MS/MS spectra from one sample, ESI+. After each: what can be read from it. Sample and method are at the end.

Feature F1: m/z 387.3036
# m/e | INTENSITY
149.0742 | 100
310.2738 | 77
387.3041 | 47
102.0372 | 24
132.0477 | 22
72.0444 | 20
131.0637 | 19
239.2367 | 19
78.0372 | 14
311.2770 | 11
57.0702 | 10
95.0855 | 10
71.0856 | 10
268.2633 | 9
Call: C21H43N2O2S+; most likely C21H42N2O2S as [M+H]+. No structure assigned. Elutes at 8.1 min.
Peak formulas, by exact mass: 57.0702: C4H9+; 71.0856: C5H11+; 72.0444: C3H6NO+; 78.0372: C2H8NS+; 95.0855: C7H11+; 102.0372: C4H8NS+; 131.0637: C5H11N2S+; 132.0477: C5H10NOS+; 149.0742: C5H13N2OS+; 239.2367: C16H31O+ loss of C5H12N2OS; 268.2633: C17H34NO+ loss of C4H9NOS; 310.2738: C19H36NO2+ loss of C2H7NS; 387.3041: precursor
Structure candidates for C21H42N2O2S [M+H]+, most likely first: CCCCCCCCCCCCCCCC(=O)NCCC(=O)NCCS (in silico), p=0.14; not listed, p=0.86

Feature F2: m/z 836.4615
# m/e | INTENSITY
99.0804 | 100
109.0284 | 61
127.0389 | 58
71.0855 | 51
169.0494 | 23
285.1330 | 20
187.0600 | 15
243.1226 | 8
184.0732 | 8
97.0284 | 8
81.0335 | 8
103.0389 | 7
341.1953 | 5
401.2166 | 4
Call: Fragments with one fitting formula: 169.0494 C8H9O4+, 127.0389 C6H7O3+, 109.0284 C6H5O2+, 103.0389 C4H7O3+, 99.0804 C6H11O+, 97.0284 C5H5O2+, 81.0335 C5H5O+, 71.0855 C5H11+. No formula scored well. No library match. Elutes at 8.1 min.

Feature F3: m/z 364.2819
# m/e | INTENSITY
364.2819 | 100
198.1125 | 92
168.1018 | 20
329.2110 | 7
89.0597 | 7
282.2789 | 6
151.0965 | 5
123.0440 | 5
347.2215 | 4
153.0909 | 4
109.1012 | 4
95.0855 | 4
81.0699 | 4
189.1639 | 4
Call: C20H39NNaO3+; most likely C20H39NO3 as [M+Na]+. No structure assigned. Elutes at 8.1 min.

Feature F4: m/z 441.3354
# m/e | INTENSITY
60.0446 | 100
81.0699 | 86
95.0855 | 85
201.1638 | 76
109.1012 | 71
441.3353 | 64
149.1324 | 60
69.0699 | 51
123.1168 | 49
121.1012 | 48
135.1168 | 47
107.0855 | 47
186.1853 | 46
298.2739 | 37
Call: Ion formula C29H45O3+; adduct and structure open. Class: Prenol lipids. Elutes at 8.1 min.
Peak formulas, by exact mass: 69.0699: C5H9+; 81.0699: C6H9+; 95.0855: C7H11+; 107.0855: C8H11+; 109.1012: C8H13+; 123.1168: C9H15+; 135.1168: C10H15+; 149.1324: C11H17+; 201.1638: C15H21+; 441.3353: precursor

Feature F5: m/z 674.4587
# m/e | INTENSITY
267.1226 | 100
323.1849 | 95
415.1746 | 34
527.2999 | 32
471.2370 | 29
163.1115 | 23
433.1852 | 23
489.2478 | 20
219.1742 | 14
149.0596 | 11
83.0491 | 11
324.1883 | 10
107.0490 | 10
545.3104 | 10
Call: Likely CC(C)(C)c1cc(CCC(=O)OCC(CO)(CO)COC(=O)CCc2cc(C(C)(C)C)c(O)c(C(C)(C)C)c2)cc(C(C)(C)C)c1O (C39H60O8, [M+NH4]+). Class: Benzene and substituted derivatives. Elutes at 8.1 min.
Peak formulas, by exact mass: 83.0491: C5H7O+; 107.0490: C7H7O+ hydroxybenzyl; 149.0596: C9H9O2+; 163.1115: C11H15O+; 219.1742: C15H23O+ from *Cc1cc(C(C)(C)C)c(O)c(C(C)(C)C)c1; 267.1226: C14H19O5+; 323.1849: C18H27O5+; 433.1852: C23H29O8+; 489.2478: C27H37O8+ loss of C12H27N; 545.3104: C31H45O8+ loss of C8H19N
Structure candidates for C39H60O8 [M+NH4]+, most likely first: CC(C)(C)c1cc(CCC(=O)OCC(CO)(CO)COC(=O)CCc2cc(C(C)(C)C)c(O)c(C(C)(C)C)c2)cc(C(C)(C)C)c1O, p=0.77; not listed, p=0.23

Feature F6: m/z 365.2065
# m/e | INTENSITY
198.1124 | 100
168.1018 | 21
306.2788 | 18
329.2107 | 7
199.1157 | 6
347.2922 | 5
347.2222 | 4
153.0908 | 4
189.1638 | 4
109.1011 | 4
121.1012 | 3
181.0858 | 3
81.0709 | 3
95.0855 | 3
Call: Candidate ion formulas, none certain: C19H29N2O5+ (67% of fragment height). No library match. Elutes at 8.2 min.

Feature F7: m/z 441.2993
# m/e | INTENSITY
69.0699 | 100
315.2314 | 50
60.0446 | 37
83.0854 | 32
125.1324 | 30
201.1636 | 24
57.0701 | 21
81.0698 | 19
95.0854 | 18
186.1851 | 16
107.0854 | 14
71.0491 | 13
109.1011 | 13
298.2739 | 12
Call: C28H41O4+; most likely C28H40O4 as [M+H]+. No structure assigned. Elutes at 8.2 min.
Peak formulas, by exact mass: 57.0701: C4H9+; 69.0699: C5H9+; 71.0491: C4H7O+; 81.0698: C6H9+; 83.0854: C6H11+; 95.0854: C7H11+; 107.0854: C8H11+; 109.1011: C8H13+; 125.1324: C9H17+; 201.1636: C15H21+; 315.2314: C21H31O2+ loss of C7H10O2
Structure candidates for C28H40O4 [M+H]+, most likely first: Jiangxienone, CC(C)C(C)C=CC(C)C1CCC2C(=CC(=O)OC3(C)CCC=CC3=O)C(=O)CCC21C, p=0.16; not listed, p=0.84

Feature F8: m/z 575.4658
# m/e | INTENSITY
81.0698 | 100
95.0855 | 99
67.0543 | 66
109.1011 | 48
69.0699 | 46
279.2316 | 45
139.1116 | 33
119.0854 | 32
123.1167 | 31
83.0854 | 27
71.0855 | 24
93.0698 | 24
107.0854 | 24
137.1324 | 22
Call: Tentative composition C36H63O5+. Elutes at 8.2 min.
Peak formulas, by exact mass: 67.0543: C5H7+; 69.0699: C5H9+; 71.0855: C5H11+; 81.0698: C6H9+; 83.0854: C6H11+; 93.0698: C7H9+; 95.0855: C7H11+; 107.0854: C8H11+; 109.1011: C8H13+; 119.0854: C9H11+; 123.1167: C9H15+; 137.1324: C10H17+; 139.1116: C9H15O+; 279.2316: C18H31O2+

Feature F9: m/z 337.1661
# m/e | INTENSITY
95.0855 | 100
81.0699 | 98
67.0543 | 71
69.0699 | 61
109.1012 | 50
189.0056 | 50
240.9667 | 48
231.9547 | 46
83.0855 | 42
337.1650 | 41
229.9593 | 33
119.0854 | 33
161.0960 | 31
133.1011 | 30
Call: Fragments with one fitting formula: 119.0854 C9H11+, 109.1012 C8H13+, 95.0855 C7H11+, 83.0855 C6H11+, 81.0699 C6H9+, 69.0699 C5H9+, 67.0543 C5H7+. No formula scored well. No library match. Elutes at 8.2 min.

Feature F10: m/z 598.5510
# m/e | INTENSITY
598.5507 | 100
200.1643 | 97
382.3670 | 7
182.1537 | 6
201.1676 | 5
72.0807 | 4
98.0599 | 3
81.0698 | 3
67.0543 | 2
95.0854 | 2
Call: Tentative composition C35H72N3O4+. Elutes at 8.2 min.
Peak formulas, by exact mass: 182.1537: C11H20NO+; 200.1643: C11H22NO2+; 382.3670: C24H48NO2+; 598.5507: precursor

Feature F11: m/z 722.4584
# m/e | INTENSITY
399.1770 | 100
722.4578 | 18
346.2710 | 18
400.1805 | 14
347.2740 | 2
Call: Tentative composition C36H65N3NaO10+. This ion alone may not settle the call. Elutes at 8.3 min.
Peak formulas, by exact mass: 346.2710: C20H37NNaO2+; 399.1770: C18H27N2O8+; 722.4578: precursor

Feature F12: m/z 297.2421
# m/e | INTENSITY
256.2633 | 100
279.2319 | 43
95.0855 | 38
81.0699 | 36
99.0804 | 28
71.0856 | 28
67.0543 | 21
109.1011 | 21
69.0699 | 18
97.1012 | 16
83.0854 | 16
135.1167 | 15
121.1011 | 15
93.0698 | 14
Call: Ion formula C18H33O3+; adduct and structure open. Elutes at 8.3 min.
Peak formulas, by exact mass: 67.0543: C5H7+; 69.0699: C5H9+; 71.0856: C5H11+; 81.0699: C6H9+; 83.0854: C6H11+; 93.0698: C7H9+; 95.0855: C7H11+; 97.1012: C7H13+; 99.0804: C6H11O+ loss of C12H22O2; 109.1011: C8H13+ loss of C10H20O3; 135.1167: C10H15+ loss of C8H18O3; 279.2319: C18H31O2+ loss of H2O

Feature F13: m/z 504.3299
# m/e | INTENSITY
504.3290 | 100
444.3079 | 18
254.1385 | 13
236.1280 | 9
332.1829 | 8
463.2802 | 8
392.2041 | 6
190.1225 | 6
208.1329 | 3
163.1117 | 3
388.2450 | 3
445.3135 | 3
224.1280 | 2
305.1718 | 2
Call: Tentative composition C27H47NNaO6+. Elutes at 8.3 min.
Peak formulas, by exact mass: 163.1117: C11H15O+; 190.1225: C12H16NO+; 208.1329: C12H18NO2+; 224.1280: C12H18NO3+; 236.1280: C13H18NO3+; 254.1385: C13H20NO4+; 305.1718: C16H26NaO4+ loss of C11H21NO2; 332.1829: C17H27NNaO4+ loss of C10H20O2; 388.2450: C21H35NNaO4+ loss of C6H12O2; 392.2041: C19H31NNaO6+ loss of C8H16; 444.3079: C25H43NNaO4+ loss of C2H4O2; 504.3290: precursor

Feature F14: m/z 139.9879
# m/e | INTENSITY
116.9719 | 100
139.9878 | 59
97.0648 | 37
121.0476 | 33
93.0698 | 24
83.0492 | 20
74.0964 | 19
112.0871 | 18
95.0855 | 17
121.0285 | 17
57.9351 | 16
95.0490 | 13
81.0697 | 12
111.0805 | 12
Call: No formula scored well. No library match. Elutes at 8.3 min.

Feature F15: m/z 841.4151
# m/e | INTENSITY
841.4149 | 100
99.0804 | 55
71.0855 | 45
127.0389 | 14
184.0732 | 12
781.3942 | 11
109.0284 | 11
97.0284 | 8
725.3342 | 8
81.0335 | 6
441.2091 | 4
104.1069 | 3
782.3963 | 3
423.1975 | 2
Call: Tentative composition C40H66NaO17+. Elutes at 8.3 min.
Peak formulas, by exact mass: 71.0855: C5H11+; 81.0335: C5H5O+; 97.0284: C5H5O2+; 99.0804: C6H11O+; 109.0284: C6H5O2+; 127.0389: C6H7O3+; 184.0732: C9H12O4+•; 423.1975: C20H32NaO8+; 441.2091: C20H34NaO9+; 725.3342: C34H54NaO15+ loss of C6H12O2; 841.4149: precursor

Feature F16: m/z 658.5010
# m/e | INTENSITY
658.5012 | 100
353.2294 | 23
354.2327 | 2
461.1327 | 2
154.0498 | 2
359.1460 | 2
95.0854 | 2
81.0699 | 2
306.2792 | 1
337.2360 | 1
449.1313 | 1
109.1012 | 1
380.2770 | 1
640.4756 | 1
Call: Fragments with one fitting formula: 154.0498 C7H8NO3+, 109.1012 C8H13+, 95.0854 C7H11+, 81.0699 C6H9+. No formula scored well. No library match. Elutes at 8.3 min.

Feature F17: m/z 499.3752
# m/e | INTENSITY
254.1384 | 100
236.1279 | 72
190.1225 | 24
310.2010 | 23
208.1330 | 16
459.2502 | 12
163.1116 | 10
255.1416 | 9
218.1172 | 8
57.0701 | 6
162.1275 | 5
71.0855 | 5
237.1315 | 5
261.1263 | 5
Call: Tentative composition C27H51N2O6+. Elutes at 8.3 min.
Peak formulas, by exact mass: 57.0701: C4H9+; 71.0855: C5H11+; 162.1275: C11H16N+; 163.1116: C11H15O+; 190.1225: C12H16NO+; 208.1330: C12H18NO2+; 218.1172: C13H16NO2+; 236.1279: C13H18NO3+; 254.1384: C13H20NO4+; 261.1263: C19H17O+; 310.2010: C17H28NO4+ loss of C10H23NO2

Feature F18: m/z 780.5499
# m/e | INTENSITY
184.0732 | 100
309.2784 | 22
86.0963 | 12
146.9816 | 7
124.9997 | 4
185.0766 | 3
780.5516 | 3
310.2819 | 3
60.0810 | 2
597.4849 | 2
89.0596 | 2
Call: Tentative composition C42H80NNaO8P+. Class: Glycerophospholipids. Elutes at 8.3 min.
Peak formulas, by exact mass: 86.0963: C5H12N+; 146.9816: C2H5NaO4P+; 309.2784: C20H37O2+; 780.5516: precursor

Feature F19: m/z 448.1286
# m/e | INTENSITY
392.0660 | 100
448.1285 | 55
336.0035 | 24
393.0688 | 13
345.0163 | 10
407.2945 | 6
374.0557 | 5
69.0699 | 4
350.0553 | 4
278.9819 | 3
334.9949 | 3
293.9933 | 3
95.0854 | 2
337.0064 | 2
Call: Reads as metal adduct ion. Elutes at 8.3 min.

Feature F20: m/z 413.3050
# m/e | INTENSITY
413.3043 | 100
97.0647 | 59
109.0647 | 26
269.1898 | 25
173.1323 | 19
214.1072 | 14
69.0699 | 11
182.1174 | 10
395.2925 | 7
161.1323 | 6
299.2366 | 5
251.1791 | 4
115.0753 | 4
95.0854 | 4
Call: Tentative composition C27H41O3+. Elutes at 8.3 min.
Peak formulas, by exact mass: 69.0699: C5H9+; 95.0854: C7H11+; 97.0647: C6H9O+; 109.0647: C7H9O+; 115.0753: C6H11O2+; 161.1323: C12H17+; 173.1323: C13H17+; 251.1791: C19H23+ loss of C8H18O3; 269.1898: C19H25O+ loss of C8H16O2; 299.2366: C21H31O+ loss of C6H10O2; 413.3043: precursor
Structure candidates for C27H40O3 [M+H]+, most likely first: spirost-4-en-3-one, CC1CCC2(OC1)OC1CC3C4CCC5=CC(=O)CCC5(C)C4CCC3(C)C1C2C, p=0.44; not listed, p=0.56

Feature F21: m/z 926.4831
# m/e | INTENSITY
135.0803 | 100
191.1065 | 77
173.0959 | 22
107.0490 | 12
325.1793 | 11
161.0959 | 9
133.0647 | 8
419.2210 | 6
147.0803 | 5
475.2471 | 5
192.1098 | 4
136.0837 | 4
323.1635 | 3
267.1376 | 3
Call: [M+NH4]+ of C57H64O10; best candidate, uncertain: CC(C)(c1ccc(OCC(O)COc2ccc(C(C)(C)c3ccc(OCC4CO4)cc3)cc2)cc1)c1ccc(OCC(O)COc2ccc(C(C)(C)c3ccc(OCC4CO4)cc3)cc2)cc1. Class: Benzene and substituted derivatives. Elutes at 8.3 min.
Peak formulas, by exact mass: 107.0490: C7H7O+; 133.0647: C9H9O+; 135.0803: C9H11O+; 147.0803: C10H11O+; 161.0959: C11H13O+; 173.0959: C12H13O+; 191.1065: C12H15O2+; 325.1793: C21H25O3+; 419.2210: C27H31O4+; 475.2471: C30H35O5+
Structure candidates for C57H64O10 [M+NH4]+, most likely first: CC(C)(c1ccc(OCC(O)COc2ccc(C(C)(C)c3ccc(OCC4CO4)cc3)cc2)cc1)c1ccc(OCC(O)COc2ccc(C(C)(C)c3ccc(OCC4CO4)cc3)cc2)cc1, p=0.65; not listed, p=0.35

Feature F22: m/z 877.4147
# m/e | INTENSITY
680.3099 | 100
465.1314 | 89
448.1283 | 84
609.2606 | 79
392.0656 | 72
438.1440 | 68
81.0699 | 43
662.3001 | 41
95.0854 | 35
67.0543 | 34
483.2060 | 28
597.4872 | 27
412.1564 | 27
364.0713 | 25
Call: Fragments with one fitting formula: 95.0854 C7H11+, 81.0699 C6H9+, 67.0543 C5H7+. No formula scored well. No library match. Elutes at 8.3 min.

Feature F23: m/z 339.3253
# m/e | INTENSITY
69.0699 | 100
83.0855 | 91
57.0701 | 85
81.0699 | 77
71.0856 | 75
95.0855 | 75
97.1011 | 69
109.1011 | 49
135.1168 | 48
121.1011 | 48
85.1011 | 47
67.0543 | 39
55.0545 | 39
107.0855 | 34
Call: [M+H-H2O]+ of C22H44O3; a weak lead is 8-hydroxydocosanoic acid, CCCCCCCCCCCCCCC(O)CCCCCCC(=O)O or something close to it. Class: Fatty Acyls. Elutes at 8.4 min.
Peak formulas, by exact mass: 55.0545: C4H7+; 57.0701: C4H9+; 67.0543: C5H7+; 69.0699: C5H9+; 71.0856: C5H11+; 81.0699: C6H9+; 83.0855: C6H11+; 85.1011: C6H13+; 95.0855: C7H11+; 97.1011: C7H13+; 107.0855: C8H11+; 109.1011: C8H13+; 135.1168: C10H15+

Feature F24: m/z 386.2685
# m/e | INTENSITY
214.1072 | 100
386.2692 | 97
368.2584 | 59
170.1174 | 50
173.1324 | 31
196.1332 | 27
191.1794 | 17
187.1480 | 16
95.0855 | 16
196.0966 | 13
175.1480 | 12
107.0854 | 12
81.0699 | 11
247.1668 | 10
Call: C24H36NO3+; most likely C24H35NO3 as [M+H]+. No structure assigned. Elutes at 8.4 min.
Peak formulas, by exact mass: 81.0699: C6H9+; 95.0855: C7H11+; 107.0854: C8H11+; 170.1174: C9H16NO2+; 173.1324: C13H17+; 175.1480: C13H19+; 187.1480: C14H19+ loss of C10H17NO3; 191.1794: C14H23+ loss of C10H13NO3; 196.0966: C10H14NO3+ loss of C14H22; 196.1332: C11H18NO2+ loss of C13H18O; 368.2584: C24H34NO2+ loss of H2O; 386.2692: precursor

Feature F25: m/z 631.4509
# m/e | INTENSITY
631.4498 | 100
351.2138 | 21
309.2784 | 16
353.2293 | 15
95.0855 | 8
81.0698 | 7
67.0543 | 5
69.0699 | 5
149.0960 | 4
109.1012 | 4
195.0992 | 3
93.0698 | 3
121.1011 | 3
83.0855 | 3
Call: Fragments with one fitting formula: 149.0960 C10H13O+, 109.1012 C8H13+, 95.0855 C7H11+, 93.0698 C7H9+, 83.0855 C6H11+, 81.0698 C6H9+, 69.0699 C5H9+, 67.0543 C5H7+. No formula scored well. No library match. Elutes at 8.4 min.

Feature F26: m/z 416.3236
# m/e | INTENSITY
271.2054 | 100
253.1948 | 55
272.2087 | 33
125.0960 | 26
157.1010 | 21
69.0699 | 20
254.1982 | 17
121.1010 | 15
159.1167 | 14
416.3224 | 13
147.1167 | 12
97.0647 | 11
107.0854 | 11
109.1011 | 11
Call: [M+H]+ of C27H42O3; a weak lead is diosgenin, CC1CCC2(OC1)OC1CC3C4CC=C5CC(O)CCC5(C)C4CCC3(C)C1C2C or something close to it. What was isolated is the M+1 isotope of that ion. Elutes at 8.4 min.

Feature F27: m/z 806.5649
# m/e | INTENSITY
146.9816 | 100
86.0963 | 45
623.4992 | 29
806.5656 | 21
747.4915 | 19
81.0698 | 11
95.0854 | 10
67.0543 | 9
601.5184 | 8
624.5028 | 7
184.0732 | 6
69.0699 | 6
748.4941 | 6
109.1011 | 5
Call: C44H82NNaO8P+; most likely C44H82NO8P as [M+Na]+. No structure assigned. Class: Glycerophospholipids. Elutes at 8.4 min.
Peak formulas, by exact mass: 67.0543: C5H7+; 69.0699: C5H9+; 81.0698: C6H9+; 86.0963: C5H12N+; 95.0854: C7H11+; 109.1011: C8H13+; 146.9816: C2H5NaO4P+; 601.5184: C39H69O4+; 747.4915: C41H73NaO8P+ loss of C3H9N; 806.5656: precursor

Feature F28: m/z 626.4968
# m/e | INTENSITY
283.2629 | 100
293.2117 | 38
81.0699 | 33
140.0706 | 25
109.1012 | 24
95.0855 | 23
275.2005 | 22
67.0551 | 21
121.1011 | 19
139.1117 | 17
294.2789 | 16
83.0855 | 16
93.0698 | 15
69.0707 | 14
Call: Fragments with one fitting formula: 140.0706 C7H10NO2+, 139.1117 C9H15O+, 109.1012 C8H13+, 95.0855 C7H11+, 93.0698 C7H9+, 83.0855 C6H11+, 81.0699 C6H9+. Candidate ion formulas, none certain: C36H68NO7+ (91% of fragment height). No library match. Elutes at 8.4 min.

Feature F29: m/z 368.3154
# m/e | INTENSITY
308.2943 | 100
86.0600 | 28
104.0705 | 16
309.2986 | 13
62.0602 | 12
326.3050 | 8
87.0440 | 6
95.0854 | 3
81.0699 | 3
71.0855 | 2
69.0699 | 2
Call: [M+H]+ of C22H41NO3; a weak lead is 2-[[(Z)-octadec-9-enoyl]amino]ethyl acetate, CCCCCCCCC=CCCCCCCCC(=O)NCCOC(C)=O or something close to it. Class: Fatty Acyls. Elutes at 8.4 min.
Peak formulas, by exact mass: 62.0602: C2H8NO+; 86.0600: C4H8NO+; 87.0440: C4H7O2+; 104.0705: C4H10NO2+; 308.2943: C20H38NO+ loss of C2H4O2; 326.3050: C20H40NO2+ loss of C2H2O
Structure candidates for C22H41NO3 [M+H]+, most likely first: 2-[[(Z)-octadec-9-enoyl]amino]ethyl acetate, CCCCCCCCC=CCCCCCCCC(=O)NCCOC(C)=O, p=0.62; not listed, p=0.38

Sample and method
Organism: Alternaria
Instrument: Q Exactive
Study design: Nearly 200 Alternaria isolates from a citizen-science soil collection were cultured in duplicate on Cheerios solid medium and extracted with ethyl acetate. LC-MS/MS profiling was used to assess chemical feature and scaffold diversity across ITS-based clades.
Extract: ethyl acetate
Material: fungal culture extract
Method: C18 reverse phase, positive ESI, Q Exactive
Time: 3 weeks
Data set: Chemical and Genetic Fungal Diversity
